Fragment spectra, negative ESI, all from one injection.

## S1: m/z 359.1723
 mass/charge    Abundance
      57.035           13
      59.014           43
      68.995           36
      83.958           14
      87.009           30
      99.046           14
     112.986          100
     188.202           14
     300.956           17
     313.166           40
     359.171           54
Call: Mass differences fit CH2O2 to 313.166. By mass alone: 99.046 C5H7O2-, 87.009 C3H3O3-, 59.014 C2H3O2-, 57.035 C3H5O-. The spectrum may be mixed. tR 667 s. Energy setting: 28.

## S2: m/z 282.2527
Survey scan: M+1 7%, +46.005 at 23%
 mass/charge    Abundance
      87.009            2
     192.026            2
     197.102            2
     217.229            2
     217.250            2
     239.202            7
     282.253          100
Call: Tentative composition C18H33O2-. The selected precursor is its M+1 isotope peak. tR 670 s. Energy setting: 28.

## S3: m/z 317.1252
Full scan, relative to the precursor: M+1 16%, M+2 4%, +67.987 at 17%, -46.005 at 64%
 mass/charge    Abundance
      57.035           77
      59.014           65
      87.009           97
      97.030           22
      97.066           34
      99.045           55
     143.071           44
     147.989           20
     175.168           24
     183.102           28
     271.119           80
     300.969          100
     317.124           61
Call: Ion formula C14H21O8-; adduct and structure open. tR 673 s. Energy setting: 28.
Assigned peaks: 57.035 = C3H5O- | 59.014 = C2H3O2- | 87.009 = C3H3O3- | 97.030 = C5H5O2- | 97.066 = C6H9O- | 99.045 = C5H7O2- | 143.071 = C7H11O3- loss of C7H10O5 | 183.102 = C10H15O3- loss of C4H6O5 | 271.119 = C13H19O6- loss of CH2O2 | 317.124 = C14H21O8- (precursor)

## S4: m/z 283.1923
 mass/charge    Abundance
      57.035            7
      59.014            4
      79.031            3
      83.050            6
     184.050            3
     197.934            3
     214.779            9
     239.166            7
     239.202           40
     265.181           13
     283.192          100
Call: C16H27O4-; most likely C16H28O4 as [M-H]-. No structure assigned. The spectrum may be mixed. tR 672 s. Energy setting: 28.
Assigned peaks: 57.035 = C3H5O- | 59.014 = C2H3O2- | 83.050 = C5H7O- | 239.166 = C14H23O3- loss of C2H4O | 239.202 = C15H27O2- loss of CO2 | 265.181 = C16H25O3- loss of H2O | 283.192 = C16H27O4- (precursor)

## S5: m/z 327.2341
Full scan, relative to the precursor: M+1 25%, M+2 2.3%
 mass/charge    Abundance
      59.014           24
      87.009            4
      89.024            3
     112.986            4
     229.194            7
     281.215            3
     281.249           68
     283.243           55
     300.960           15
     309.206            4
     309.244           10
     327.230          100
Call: Mass differences fit CO2 to 283.243. By mass alone: 87.009 C3H3O3-, 59.014 C2H3O2-. tR 666 s. Energy setting: 28.

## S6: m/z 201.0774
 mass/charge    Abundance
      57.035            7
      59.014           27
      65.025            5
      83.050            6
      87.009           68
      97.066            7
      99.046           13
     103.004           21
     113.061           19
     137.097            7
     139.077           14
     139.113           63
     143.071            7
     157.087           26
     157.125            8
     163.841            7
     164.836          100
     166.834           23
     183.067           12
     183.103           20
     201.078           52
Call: Tentative composition C9H13O5-. This spectrum alone may not be enough to confirm it. The spectrum may be mixed. tR 674 s. Energy setting: 28.

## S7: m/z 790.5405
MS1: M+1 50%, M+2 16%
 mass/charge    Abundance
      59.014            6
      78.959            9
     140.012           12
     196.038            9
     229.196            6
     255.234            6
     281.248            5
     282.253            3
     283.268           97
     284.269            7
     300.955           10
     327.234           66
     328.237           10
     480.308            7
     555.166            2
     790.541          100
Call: Ion formula C45H77NO8P-; adduct and structure open. tR 667 s. Energy setting: 28.

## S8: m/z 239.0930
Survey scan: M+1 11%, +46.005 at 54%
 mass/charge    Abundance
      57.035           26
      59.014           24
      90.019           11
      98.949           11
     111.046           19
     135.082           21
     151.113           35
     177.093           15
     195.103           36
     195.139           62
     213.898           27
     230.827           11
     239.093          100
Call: C12H15O5-; most likely C12H16O5 as [M-H]-. No structure assigned. tR 665 s. Energy setting: 28.
Assigned peaks: 57.035 = C3H5O- loss of C9H10O4 | 59.014 = C2H3O2- loss of C10H12O3 | 111.046 = C6H7O2- loss of C6H8O3 | 135.082 = C9H11O- loss of C3H4O4 | 151.113 = C10H15O- loss of C2O4 | 177.093 = C11H13O2- loss of CH2O3 | 195.103 = C11H15O3- loss of CO2 | 239.093 = C12H15O5- (precursor)
Structure candidates for C12H16O5 [M-H]-, most likely first: CMPF, CCCc1oc(CCC(=O)O)c(C(=O)O)c1C: 0.29 | 3,4-dimethyl-5-carboxyethyl-2-furanpropanoic acid, Cc1c(CCC(=O)O)oc(CCC(=O)O)c1C: 0.04 | none of these: 0.67

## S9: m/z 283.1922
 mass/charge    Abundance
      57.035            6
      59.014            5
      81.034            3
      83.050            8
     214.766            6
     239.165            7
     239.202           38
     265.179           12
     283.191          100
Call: C16H27O4-; most likely C16H28O4 as [M-H]-. No structure assigned. The spectrum may be mixed. tR 663 s. Energy setting: 28.
Assigned peaks: 57.035 = C3H5O- | 59.014 = C2H3O2- | 81.034 = C5H5O- | 83.050 = C5H7O- | 239.165 = C14H23O3- loss of C2H4O | 239.202 = C15H27O2- loss of CO2 | 283.191 = C16H27O4- (precursor)

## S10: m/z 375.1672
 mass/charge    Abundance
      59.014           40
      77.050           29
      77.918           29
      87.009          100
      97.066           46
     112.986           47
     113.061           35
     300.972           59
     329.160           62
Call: Tentative composition C17H27O9-. A better scan would help confirm this. The spectrum may be mixed. tR 666 s. Energy setting: 28.
Assigned peaks: 59.014 = C2H3O2- | 87.009 = C3H3O3- | 97.066 = C6H9O- | 113.061 = C6H9O2- | 329.160 = C16H25O7- loss of CH2O2

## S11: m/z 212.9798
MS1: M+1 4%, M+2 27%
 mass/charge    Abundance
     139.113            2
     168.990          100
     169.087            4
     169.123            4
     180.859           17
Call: [M-H]- of C4HF7O2; best candidate, uncertain: PFBA, O=C(O)C(F)(F)C(F)(F)C(F)(F)F. Likely class: Alkyl halides. tR 671 s. Energy setting: 28.
Assigned peaks: 168.990 = C3F7- loss of CO2
Structure candidates for C4HF7O2 [M-H]-, most likely first: PFBA, O=C(O)C(F)(F)C(F)(F)C(F)(F)F: 0.58 | none of these: 0.42

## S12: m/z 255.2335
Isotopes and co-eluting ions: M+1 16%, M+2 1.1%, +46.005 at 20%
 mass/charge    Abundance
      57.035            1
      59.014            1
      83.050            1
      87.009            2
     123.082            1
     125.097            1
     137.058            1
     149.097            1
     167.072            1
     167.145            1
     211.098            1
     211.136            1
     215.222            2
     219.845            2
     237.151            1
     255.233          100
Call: Ion formula C16H31O2-; adduct and structure open. tR 670 s. Energy setting: 28.

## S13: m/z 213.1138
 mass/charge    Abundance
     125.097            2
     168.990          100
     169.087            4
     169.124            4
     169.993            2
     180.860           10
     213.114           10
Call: Tentative composition C11H17O4-. Another ion of the same compound would help confirm this. Some main peaks are unassigned, so the spectrum may be mixed. The spectrum may be mixed. tR 674 s. Energy setting: 28.

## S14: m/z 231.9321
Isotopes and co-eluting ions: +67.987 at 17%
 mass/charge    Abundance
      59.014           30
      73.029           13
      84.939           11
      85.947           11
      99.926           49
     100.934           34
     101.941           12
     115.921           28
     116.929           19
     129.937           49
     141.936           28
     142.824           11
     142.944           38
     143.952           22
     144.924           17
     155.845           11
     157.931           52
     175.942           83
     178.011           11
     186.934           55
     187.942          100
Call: Likely inorganic or metal-containing ion. tR 669 s. Energy setting: 28.

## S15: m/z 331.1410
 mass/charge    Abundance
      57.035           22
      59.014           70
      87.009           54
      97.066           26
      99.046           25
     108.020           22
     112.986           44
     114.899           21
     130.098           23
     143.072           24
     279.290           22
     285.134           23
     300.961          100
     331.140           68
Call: Ion formula C15H23O8-; adduct and structure open. A better scan would help confirm this. The spectrum may be mixed. tR 663 s. Energy setting: 28.
Assigned peaks: 57.035 = C3H5O- | 59.014 = C2H3O2- | 87.009 = C3H3O3- | 97.066 = C6H9O- | 99.046 = C5H7O2- | 143.072 = C7H11O3- loss of C8H12O5 | 285.134 = C14H21O6- loss of CH2O2 | 331.140 = C15H23O8- (precursor)

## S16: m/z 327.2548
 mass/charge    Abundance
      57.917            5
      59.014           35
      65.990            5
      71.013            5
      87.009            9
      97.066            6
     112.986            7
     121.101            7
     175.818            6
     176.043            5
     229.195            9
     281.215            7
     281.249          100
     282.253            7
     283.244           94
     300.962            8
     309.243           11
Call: Tentative composition C19H35O4-. This spectrum alone may not be enough to confirm it. The spectrum may be mixed. tR 664 s. Energy setting: 28.
Assigned peaks: 59.014 = C2H3O2- | 87.009 = C3H3O3- | 97.066 = C6H9O- | 281.249 = C18H33O2- loss of CH2O2 | 309.243 = C19H33O3- loss of H2O

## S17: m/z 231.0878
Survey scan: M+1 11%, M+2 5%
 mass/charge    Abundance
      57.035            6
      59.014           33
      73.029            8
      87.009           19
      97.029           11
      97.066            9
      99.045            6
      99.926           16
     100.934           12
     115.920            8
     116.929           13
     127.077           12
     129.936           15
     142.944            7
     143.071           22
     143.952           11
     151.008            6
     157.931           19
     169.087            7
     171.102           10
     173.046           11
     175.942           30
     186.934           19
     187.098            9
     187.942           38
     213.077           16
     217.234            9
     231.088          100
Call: Ion formula C10H15O6-; adduct and structure open. tR 669 s. Energy setting: 28.

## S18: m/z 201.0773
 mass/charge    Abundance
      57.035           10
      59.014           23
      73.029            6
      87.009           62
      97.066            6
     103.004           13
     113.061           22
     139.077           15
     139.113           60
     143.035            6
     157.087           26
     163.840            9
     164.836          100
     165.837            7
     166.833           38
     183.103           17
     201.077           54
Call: Tentative composition C9H13O5-. This spectrum alone may not be enough to confirm it. The spectrum may be mixed. tR 665 s. Energy setting: 28.

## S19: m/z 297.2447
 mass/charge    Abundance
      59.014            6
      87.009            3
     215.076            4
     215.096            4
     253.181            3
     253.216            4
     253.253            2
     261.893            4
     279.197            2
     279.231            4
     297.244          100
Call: Tentative composition C18H33O3-. A better scan would help confirm this. The spectrum may be mixed. tR 672 s. Energy setting: 28.

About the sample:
Species: Mus musculus
Mass spectrometer: Thermo Q Exactive HF hybrid Orbitrap
Preparation in this study: Liver homogenised in PBS, SPLASH internal standards, Bligh-Dyer extraction, resuspended in methanol:chloroform 9:1; Vanquish UHPLC with Q Exactive HF, data-dependent acquisition, positive and negative ESI.
Medium: standard chow diet
Material: liver
Data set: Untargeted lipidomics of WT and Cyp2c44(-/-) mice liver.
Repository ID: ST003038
